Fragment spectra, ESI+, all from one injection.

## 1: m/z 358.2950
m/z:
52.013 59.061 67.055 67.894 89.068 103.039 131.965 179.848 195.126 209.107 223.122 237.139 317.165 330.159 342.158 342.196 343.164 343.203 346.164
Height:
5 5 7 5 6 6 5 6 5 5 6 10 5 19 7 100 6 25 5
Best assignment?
Tentative composition C20H40NO4+. A better scan would help confirm this. Observed at 723 s.

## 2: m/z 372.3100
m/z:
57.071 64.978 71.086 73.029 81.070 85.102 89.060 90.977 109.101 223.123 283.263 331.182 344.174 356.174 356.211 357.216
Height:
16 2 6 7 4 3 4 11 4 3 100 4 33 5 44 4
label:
[C4H9+] - [C5H11+] [C3H5O2+] - - - - - - [C18H35O2+] - - - - -
Best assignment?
Tentative composition C21H42NO4+. A better scan would help confirm this. Observed at 723 s.

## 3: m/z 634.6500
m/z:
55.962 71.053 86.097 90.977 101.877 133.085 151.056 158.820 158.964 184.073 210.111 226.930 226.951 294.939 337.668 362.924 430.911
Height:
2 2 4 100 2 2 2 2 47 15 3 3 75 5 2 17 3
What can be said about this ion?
Reads as inorganic or metal-containing ion. Observed at 724 s.

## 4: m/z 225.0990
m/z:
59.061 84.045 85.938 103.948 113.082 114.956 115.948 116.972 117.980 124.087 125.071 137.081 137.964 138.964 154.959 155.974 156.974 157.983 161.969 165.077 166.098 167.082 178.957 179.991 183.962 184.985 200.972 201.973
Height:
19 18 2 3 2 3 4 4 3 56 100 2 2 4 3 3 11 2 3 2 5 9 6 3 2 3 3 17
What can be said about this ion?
Reads as inorganic or metal-containing ion. A better scan would help confirm this. Observed at 724 s.

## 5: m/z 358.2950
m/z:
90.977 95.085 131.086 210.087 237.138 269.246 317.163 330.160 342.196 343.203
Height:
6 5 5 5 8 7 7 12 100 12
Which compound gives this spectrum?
Tentative composition C20H40NO4+. A better scan would help confirm this. Observed at 724 s.

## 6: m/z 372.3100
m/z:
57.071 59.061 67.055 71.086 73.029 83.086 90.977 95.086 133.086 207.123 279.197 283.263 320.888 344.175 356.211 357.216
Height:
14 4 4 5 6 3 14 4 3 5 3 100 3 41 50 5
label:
[C4H9+] - - [C5H11+] [C3H5O2+] - - - - - - [C18H35O2+] - - - -
Best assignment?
Tentative composition C21H42NO4+. A better scan would help confirm this. Observed at 724 s.

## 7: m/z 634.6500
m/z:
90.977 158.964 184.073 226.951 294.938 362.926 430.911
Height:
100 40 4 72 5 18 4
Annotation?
Reads as inorganic or metal-containing ion. Observed at 725 s.

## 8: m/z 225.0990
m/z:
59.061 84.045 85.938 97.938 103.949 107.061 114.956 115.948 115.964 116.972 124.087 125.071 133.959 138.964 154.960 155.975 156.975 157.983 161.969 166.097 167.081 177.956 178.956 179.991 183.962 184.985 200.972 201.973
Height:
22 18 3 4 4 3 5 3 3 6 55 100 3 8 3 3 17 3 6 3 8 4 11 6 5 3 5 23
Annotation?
Reads as inorganic or metal-containing ion. A better scan would help confirm this. Observed at 725 s.

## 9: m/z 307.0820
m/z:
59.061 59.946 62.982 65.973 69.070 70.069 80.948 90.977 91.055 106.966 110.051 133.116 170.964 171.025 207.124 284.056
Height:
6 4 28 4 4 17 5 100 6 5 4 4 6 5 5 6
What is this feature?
Low-mass fragments fit 91.055 C7H7+, 59.061 C2H7N2+. Formula: undetermined. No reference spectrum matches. Observed at 725 s.

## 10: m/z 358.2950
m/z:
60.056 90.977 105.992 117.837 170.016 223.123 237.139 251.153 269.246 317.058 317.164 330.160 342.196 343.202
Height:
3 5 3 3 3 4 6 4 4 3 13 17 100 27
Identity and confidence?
Tentative composition C20H40NO4+. A better scan would help confirm this. Observed at 726 s.

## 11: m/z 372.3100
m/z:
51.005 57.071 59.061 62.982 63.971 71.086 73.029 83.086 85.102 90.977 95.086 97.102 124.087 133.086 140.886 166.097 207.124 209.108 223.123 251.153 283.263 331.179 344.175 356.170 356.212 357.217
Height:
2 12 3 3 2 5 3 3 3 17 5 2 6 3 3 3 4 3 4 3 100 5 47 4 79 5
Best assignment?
Tentative composition C21H42NO4+. A better scan would help confirm this. Observed at 726 s.

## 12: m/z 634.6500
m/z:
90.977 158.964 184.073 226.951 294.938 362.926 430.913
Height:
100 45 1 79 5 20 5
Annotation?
Reads as inorganic or metal-containing ion. Observed at 726 s.

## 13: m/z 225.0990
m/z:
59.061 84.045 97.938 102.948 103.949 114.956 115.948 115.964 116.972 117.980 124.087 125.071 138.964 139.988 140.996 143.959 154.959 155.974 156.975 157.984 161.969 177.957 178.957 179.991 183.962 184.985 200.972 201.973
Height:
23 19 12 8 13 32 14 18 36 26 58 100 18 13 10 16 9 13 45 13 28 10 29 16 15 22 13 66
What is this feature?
Reads as inorganic or metal-containing ion. A better scan would help confirm this. Observed at 726 s.

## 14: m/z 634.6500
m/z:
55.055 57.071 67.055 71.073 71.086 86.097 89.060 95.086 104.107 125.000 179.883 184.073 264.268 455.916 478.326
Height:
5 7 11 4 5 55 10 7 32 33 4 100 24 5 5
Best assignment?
Reads as inorganic or metal-containing ion. A better scan would help confirm this. Observed at 727 s.

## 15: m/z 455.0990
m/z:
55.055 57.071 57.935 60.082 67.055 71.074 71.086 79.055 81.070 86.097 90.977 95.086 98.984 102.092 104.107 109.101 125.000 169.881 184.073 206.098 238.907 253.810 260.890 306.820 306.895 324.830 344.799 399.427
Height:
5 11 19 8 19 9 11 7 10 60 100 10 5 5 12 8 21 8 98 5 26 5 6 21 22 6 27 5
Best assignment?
Reads as inorganic or metal-containing ion. A better scan would help confirm this. Observed at 727 s.

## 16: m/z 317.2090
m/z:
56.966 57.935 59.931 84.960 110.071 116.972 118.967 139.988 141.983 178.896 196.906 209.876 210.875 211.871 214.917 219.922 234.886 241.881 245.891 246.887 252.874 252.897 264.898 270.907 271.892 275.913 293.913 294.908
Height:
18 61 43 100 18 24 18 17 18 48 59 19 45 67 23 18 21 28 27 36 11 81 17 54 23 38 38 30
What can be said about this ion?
Formula: undetermined. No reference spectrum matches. Observed at 728 s.

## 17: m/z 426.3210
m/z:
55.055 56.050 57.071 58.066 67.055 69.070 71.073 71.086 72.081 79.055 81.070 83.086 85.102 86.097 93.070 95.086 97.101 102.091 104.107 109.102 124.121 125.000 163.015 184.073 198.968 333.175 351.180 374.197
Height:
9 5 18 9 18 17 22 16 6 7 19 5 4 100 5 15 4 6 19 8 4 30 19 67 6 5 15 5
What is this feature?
Low-mass fragments fit 109.102 C8H13+, 104.107 C5H14NO+, 95.086 C7H11+, 86.097 C5H12N+, 81.070 C6H9+, 79.055 C6H7+, 72.081 C4H10N+, 71.086 C5H11+, 69.070 C5H9+, 67.055 C5H7+, 58.066 C3H8N+, 57.071 C4H9+, 56.050 C3H6N+, 55.055 C4H7+. Commonly read as 104.107 (choline), though other structures fit. Formula: undetermined. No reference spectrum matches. Observed at 728 s.

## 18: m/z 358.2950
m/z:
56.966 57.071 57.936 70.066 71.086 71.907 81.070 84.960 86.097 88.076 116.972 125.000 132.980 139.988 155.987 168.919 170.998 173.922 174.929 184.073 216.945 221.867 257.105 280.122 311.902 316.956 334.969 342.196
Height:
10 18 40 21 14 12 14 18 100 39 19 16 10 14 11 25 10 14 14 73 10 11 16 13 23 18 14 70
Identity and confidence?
Low-mass fragments fit 88.076 C4H10NO+, 86.097 C5H12N+, 81.070 C6H9+, 71.086 C5H11+, 70.066 C4H8N+, 57.071 C4H9+. Commonly read as 70.066 (proline immonium), though other structures fit. Formula: undetermined. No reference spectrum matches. Observed at 728 s.

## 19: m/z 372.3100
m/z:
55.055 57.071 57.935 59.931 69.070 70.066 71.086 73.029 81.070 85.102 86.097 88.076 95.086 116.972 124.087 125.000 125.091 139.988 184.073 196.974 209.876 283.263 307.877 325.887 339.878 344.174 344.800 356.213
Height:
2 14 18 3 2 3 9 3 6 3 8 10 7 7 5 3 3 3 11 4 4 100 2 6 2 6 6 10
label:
- [C4H9+] - - - - [C5H11+] - [C6H9+] - [C5H12N+] [C4H10NO+] [C7H11+] - - - - - - - - [C18H35O2+] - - - - - -
Which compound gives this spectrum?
Tentative composition C21H42NO4+. A better scan would help confirm this. Observed at 728 s.

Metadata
Acquired on: Q Exactive
Preparation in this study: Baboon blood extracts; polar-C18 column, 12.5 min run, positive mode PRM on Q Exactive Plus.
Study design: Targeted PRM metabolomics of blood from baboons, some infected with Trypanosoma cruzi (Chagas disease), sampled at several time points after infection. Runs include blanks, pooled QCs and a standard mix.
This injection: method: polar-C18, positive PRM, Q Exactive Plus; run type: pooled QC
Title: Massive UTEP BB Pos PRM 04192019
